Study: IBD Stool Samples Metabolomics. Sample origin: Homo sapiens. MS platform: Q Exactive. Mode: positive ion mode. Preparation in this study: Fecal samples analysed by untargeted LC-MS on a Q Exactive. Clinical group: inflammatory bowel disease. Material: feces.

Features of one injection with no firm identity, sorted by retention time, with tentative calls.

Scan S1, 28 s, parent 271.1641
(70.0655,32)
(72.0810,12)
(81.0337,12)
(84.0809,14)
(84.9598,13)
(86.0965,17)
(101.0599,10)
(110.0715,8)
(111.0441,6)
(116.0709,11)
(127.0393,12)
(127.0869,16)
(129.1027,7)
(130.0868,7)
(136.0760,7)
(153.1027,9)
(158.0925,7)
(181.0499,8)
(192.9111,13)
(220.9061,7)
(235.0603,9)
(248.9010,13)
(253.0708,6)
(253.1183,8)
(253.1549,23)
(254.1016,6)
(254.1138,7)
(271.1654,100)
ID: Losses from the precursor: H2O to 253.1549. By mass alone: 153.1027 C8H13N2O+, 136.0760 C8H10NO+, 130.0868 C6H12NO2+, 129.1027 C6H13N2O+, 127.0869 C6H11N2O+, 127.0393 C6H7O3+, 116.0709 C5H10NO2+, 111.0441 C6H7O2+, 110.0715 C5H8N3+, 101.0599 C5H9O2+, 86.0965 C5H12N+, 84.0809 C5H10N+, 81.0337 C5H5O+, 72.0810 C4H10N+, 70.0655 C4H8N+. Commonly read as 136.0760 (tyrosine immonium), 110.0715 (histidine immonium), 86.0965 (leucine or isoleucine immonium), though other structures fit.

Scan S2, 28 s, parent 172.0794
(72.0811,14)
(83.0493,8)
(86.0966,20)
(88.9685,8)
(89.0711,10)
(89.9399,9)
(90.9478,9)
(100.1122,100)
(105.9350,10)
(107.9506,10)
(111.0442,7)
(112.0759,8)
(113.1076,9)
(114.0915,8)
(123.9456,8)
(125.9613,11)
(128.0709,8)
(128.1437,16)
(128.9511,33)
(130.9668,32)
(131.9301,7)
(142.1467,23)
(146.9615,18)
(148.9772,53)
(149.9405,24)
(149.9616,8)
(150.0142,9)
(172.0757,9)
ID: By mass alone: 114.0915 C6H12NO+, 112.0759 C6H10NO+, 100.1122 C6H14N+, 86.0966 C5H12N+, 83.0493 C5H7O+, 72.0811 C4H10N+. Commonly read as 86.0966 (leucine or isoleucine immonium), though other structures fit.

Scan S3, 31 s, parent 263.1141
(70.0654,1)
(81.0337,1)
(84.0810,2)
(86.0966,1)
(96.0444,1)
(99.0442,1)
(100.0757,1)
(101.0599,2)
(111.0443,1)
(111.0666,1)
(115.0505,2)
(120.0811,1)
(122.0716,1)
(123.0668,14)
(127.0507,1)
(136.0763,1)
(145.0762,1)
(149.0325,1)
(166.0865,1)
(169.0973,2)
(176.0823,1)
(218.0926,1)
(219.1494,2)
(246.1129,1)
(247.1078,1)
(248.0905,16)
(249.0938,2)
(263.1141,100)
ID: Ion formula probably C12H15N4O3+.
Annotated peaks: 70.0654 C4H8N+ | 81.0337 C5H5O+ | 84.0810 C5H10N+ | 96.0444 C5H6NO+ | 99.0442 C5H7O2+ | 100.0757 C5H10NO+ | 101.0599 C5H9O2+ | 111.0443 C6H7O2+ | 111.0666 C4H7N4+ | 115.0505 C4H7N2O2+ | 120.0811 C8H10N+ | 122.0716 C6H8N3+ | 123.0668 C5H7N4+ | 127.0507 C5H7N2O2+ | 136.0763 C8H10NO+ | 145.0762 C9H9N2+ | 166.0865 C9H12NO2+ (C3H3N3O lost) | 169.0973 C8H13N2O2+ (C4H2N2O lost) | 176.0823 C9H10N3O+ (C3H5NO2 lost) | 218.0926 C11H12N3O2+ (CH3NO lost) | 248.0905 C11H12N4O3+• | 263.1141 precursor
Structure candidates for C12H14N4O3 [M+H]+, most likely first: COc1cc(Cc2cnc(N)nc2N)cc(O)c1O, p=14% | COc1c(O)cc(Cc2cnc(N)nc2N)cc1O, p=4% | ulodesine, O=C1N=CN=C2C(CN3CC(O)C(CO)C3)=CN=C12, p=3% | other, p=79%

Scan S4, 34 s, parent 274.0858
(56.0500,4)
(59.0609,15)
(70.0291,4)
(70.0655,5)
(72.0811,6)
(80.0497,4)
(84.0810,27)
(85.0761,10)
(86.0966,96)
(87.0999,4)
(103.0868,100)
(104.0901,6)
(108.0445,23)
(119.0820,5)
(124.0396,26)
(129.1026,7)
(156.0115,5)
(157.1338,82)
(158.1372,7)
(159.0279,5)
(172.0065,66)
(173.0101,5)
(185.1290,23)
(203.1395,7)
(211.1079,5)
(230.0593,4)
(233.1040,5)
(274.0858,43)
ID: Ion formula probably C10H16N3O4S+.
Annotated peaks: 59.0609 C2H7N2+ | 70.0291 C3H4NO+ | 70.0655 C4H8N+ | 72.0811 C4H10N+ | 80.0497 C5H6N+ | 84.0810 C5H10N+ | 85.0761 C4H9N2+ | 86.0966 C5H12N+ | 103.0868 C4H11N2O+ | 108.0445 C6H6NO+ | 119.0820 C4H11N2O2+ | 124.0396 C6H6NO2+ | 129.1026 C6H13N2O+ | 156.0115 C6H6NO2S+ | 172.0065 C6H6NO3S+ | 211.1079 C10H15N2O3+ (HNOS lost) | 230.0593 C8H12N3O3S+ (C2H4O lost) | 274.0858 precursor

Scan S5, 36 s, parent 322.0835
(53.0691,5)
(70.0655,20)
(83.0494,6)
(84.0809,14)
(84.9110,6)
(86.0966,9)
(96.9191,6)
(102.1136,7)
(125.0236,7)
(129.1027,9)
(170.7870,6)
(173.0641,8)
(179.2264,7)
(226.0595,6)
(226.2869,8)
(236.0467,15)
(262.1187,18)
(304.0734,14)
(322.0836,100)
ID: C12H17N3NaO4S+; most likely C12H17N3O4S as [M+Na]+. No structure assigned. This ion alone may not settle the call.
Annotated peaks: 70.0655 C4H8N+ | 83.0494 C5H7O+ | 84.0809 C5H10N+ | 86.0966 C5H12N+ | 125.0236 C6H5O3+ | 129.1027 C6H13N2O+ | 173.0641 C8H13O2S+ | 236.0467 C8H11N3NaO2S+ (C4H6O2 lost) | 304.0734 C12H15N3NaO3S+ (H2O lost) | 322.0836 precursor

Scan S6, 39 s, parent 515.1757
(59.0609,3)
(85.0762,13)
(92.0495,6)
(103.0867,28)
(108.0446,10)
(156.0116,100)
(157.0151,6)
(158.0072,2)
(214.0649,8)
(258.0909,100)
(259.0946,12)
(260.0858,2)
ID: Possibly a dimer of the ion at 258.0909. By mass alone: 108.0446 C6H6NO+, 103.0867 C4H11N2O+, 92.0495 C6H6N+, 85.0762 C4H9N2+.

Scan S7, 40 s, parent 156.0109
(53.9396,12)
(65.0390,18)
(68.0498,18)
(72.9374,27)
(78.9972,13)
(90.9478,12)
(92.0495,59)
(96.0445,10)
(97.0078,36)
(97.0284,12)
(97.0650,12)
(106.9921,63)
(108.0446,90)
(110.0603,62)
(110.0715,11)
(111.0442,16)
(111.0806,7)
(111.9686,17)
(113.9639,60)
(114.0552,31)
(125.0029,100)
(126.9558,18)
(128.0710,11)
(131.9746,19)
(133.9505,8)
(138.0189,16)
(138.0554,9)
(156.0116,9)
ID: Ion formula probably C6H6NO2S+. Much of the strong signal is not assigned to this ion.

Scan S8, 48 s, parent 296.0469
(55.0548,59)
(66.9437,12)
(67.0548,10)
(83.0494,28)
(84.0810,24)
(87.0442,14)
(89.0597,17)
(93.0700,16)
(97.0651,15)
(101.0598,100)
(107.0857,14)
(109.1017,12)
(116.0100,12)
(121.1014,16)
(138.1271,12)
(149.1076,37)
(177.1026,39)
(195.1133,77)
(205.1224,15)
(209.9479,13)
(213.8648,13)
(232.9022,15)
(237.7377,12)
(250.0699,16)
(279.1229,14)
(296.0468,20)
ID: C10H15KN3O3S+; most likely C10H15N3O3S as [M+K]+. No structure assigned. This ion alone may not settle the call.
Annotated peaks: 55.0548 C4H7+ | 67.0548 C5H7+ | 83.0494 C5H7O+ | 84.0810 C5H10N+ | 87.0442 C4H7O2+ | 89.0597 C4H9O2+ | 93.0700 C7H9+ | 97.0651 C6H9O+ | 101.0598 C5H9O2+ | 107.0857 C8H11+ | 109.1017 C8H13+ | 121.1014 C9H13+ | 149.1076 C9H13N2+ | 177.1026 C10H13N2O+ | 195.1133 C10H15N2O2+ | 296.0468 precursor

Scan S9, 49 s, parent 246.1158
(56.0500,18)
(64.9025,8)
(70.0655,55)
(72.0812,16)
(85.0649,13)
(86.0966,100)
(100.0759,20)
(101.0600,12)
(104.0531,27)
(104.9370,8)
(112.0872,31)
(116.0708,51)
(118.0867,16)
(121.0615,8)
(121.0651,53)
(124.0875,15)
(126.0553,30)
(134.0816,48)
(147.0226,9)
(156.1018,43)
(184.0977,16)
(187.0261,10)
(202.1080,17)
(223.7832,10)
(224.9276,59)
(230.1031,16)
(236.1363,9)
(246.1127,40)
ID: By mass alone: 156.1018 C8H14NO2+, 134.0816 C5H12NO3+, 126.0553 C6H8NO2+, 118.0867 C5H12NO2+, 116.0708 C5H10NO2+, 101.0600 C5H9O2+, 100.0759 C5H10NO+, 86.0966 C5H12N+, 85.0649 C5H9O+, 72.0812 C4H10N+, 70.0655 C4H8N+, 56.0500 C3H6N+. Commonly read as 86.0966 (leucine or isoleucine immonium), 70.0655 (proline immonium), though other structures fit.

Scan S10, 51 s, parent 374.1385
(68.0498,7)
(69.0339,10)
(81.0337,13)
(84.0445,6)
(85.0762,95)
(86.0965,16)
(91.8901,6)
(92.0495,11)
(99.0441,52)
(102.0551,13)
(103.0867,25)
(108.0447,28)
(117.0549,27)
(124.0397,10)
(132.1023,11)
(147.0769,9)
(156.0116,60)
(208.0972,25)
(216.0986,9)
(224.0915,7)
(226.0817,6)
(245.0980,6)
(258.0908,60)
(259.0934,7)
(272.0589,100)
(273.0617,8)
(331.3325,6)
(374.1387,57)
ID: Ion formula probably C15H24N3O6S+.
Annotated peaks: 68.0498 C4H6N+ | 69.0339 C4H5O+ | 81.0337 C5H5O+ | 84.0445 C4H6NO+ | 85.0762 C4H9N2+ | 86.0965 C5H12N+ | 92.0495 C6H6N+ | 99.0441 C5H7O2+ | 102.0551 C4H8NO2+ | 103.0867 C4H11N2O+ | 108.0447 C6H6NO+ | 117.0549 C5H9O3+ | 124.0397 C6H6NO2+ | 132.1023 C6H14NO2+ | 147.0769 C5H11N2O3+ | 156.0116 C6H6NO2S+ | 208.0972 C11H14NO3+ | 216.0986 C8H14N3O4+ | 224.0915 C11H14NO4+ | 226.0817 C9H12N3O4+ | 258.0908 C10H16N3O3S+ | 272.0589 C11H14NO5S+ | 374.1387 precursor

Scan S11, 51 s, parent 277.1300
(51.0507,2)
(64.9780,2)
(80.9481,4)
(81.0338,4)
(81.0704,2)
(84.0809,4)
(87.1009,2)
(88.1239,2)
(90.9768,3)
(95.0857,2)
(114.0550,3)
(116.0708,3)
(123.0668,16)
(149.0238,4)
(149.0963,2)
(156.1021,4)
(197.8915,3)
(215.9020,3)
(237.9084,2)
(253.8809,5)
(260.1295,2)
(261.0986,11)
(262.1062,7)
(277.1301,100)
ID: [M+H]+ of C13H16N4O3; a weak lead is 4-Desmethyltrimethoprim, COc1cc(Cc2cnc(N)nc2N)cc(OC)c1O or something close to it.
Annotated peaks: 81.0338 C5H5O+ | 81.0704 C6H9+ | 84.0809 C5H10N+ | 95.0857 C7H11+ | 114.0550 C5H8NO2+ | 116.0708 C5H10NO2+ | 123.0668 C5H7N4+ | 149.0238 C8H5O3+ | 149.0963 C10H13O+ | 156.1021 C8H14NO2+ | 261.0986 C12H13N4O3+ (CH4 lost) | 262.1062 C12H14N4O3+• | 277.1301 precursor
Structure candidates for C13H16N4O3 [M+H]+, most likely first: 4-Desmethyltrimethoprim, COc1cc(Cc2cnc(N)nc2N)cc(OC)c1O, p=16% | 3-Desmethyltrimethoprim, COc1cc(Cc2cnc(N)nc2N)cc(O)c1OC, p=12% | COc1cc(O)c(Cc2cnc(N)nc2N)cc1OC (in silico), p=9% | other, p=63%

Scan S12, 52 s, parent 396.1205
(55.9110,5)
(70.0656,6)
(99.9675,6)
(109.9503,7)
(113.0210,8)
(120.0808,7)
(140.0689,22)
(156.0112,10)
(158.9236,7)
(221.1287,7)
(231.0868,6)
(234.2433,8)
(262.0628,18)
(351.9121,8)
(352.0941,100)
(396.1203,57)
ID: By mass alone: 120.0808 C8H10N+, 70.0656 C4H8N+. Formula candidates: C15H23N3NaO6S+ (69% of fragment height).

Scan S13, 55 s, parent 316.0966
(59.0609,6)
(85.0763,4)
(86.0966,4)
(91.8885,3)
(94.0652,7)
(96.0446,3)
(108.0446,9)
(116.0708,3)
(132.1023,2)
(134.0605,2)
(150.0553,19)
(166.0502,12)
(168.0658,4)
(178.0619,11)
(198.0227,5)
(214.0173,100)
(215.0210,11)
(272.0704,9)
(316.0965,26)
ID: C12H18N3O5S+; most likely C12H17N3O5S as [M+H]+. No structure assigned.
Annotated peaks: 59.0609 C2H7N2+ | 86.0966 C5H12N+ | 94.0652 C6H8N+ | 108.0446 C6H6NO+ | 150.0553 C8H8NO2+ | 166.0502 C8H8NO3+ | 178.0619 C8H8N3O2+ | 198.0227 C8H8NO3S+ | 214.0173 C8H8NO4S+ | 272.0704 C10H14N3O4S+ (C2H4O lost) | 316.0965 precursor

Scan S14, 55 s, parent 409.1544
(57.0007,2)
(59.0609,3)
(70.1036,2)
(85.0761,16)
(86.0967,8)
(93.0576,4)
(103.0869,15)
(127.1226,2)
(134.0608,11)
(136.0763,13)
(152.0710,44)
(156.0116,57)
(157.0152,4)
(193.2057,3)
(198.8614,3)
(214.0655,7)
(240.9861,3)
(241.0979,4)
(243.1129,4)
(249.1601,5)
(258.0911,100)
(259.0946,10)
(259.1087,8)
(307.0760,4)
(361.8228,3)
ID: Ion formula probably C18H25N4O5S+.
Annotated peaks: 85.0761 C4H9N2+ | 86.0967 C5H12N+ | 103.0869 C4H11N2O+ | 134.0608 C8H8NO+ | 136.0763 C8H10NO+ | 152.0710 C8H10NO2+ | 156.0116 C6H6NO2S+ | 249.1601 C14H21N2O2+ | 258.0911 C10H16N3O3S+ | 259.1087 C14H15N2O3+

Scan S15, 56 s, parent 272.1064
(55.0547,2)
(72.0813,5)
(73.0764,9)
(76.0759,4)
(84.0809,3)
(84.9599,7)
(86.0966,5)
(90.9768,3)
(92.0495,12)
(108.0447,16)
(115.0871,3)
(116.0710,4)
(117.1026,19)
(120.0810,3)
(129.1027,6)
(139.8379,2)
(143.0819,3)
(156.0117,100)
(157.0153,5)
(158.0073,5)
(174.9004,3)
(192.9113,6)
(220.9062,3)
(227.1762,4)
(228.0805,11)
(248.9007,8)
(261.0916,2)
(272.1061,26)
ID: C11H18N3O3S+; most likely C11H17N3O3S as [M+H]+. No structure assigned.
Annotated peaks: 72.0813 C4H10N+ | 73.0764 C3H9N2+ | 76.0759 C3H10NO+ | 86.0966 C5H12N+ | 92.0495 C6H6N+ | 108.0447 C6H6NO+ | 117.1026 C5H13N2O+ | 129.1027 C6H13N2O+ | 156.0117 C6H6NO2S+ | 228.0805 C9H14N3O2S+ (C2H4O lost) | 272.1061 precursor
Structure candidates for C11H17N3O3S [M+H]+, most likely first: Carbutamide, CCCCNC(=O)NS(=O)(=O)c1ccc(N)cc1, p=35% | other, p=65%
